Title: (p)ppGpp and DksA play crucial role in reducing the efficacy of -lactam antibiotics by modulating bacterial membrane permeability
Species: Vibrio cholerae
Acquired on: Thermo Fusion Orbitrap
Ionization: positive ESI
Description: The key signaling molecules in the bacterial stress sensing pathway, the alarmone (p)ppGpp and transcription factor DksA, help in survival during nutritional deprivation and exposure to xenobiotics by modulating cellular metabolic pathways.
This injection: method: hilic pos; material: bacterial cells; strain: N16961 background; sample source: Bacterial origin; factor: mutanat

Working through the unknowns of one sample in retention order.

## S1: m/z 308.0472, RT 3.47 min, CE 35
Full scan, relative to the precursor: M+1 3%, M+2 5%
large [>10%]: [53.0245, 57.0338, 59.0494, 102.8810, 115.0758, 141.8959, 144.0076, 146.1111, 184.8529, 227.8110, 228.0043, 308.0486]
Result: Best ion formula, uncertain: C10H12KN4O5+. The selected precursor is its M+1 isotope peak.

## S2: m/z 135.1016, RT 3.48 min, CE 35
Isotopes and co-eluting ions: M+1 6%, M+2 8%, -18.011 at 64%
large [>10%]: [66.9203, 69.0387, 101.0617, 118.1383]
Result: Ion C6H15O3+, likely [M+H]+ of C6H14O3; structure open. Much of the strong signal is not assigned to this ion.

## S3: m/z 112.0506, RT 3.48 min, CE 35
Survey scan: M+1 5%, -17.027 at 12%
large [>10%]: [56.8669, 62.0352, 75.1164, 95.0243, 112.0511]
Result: Ion C4H6N3O+, likely [M+H]+ of C4H5N3O; structure open. A better scan would help confirm this.
Peak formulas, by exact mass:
95.0243: C4H3N2O+ loss of NH3
112.0511: precursor
Possible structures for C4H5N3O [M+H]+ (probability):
0.39 Cytosine, N=c1ccnc(O)[nH]1
0.07 Imexon, NC1=NC(=O)N2CC12
0.03 1H-pyrazole-4-carboxamide, NC(=O)c1cn[nH]c1
0.51 something else
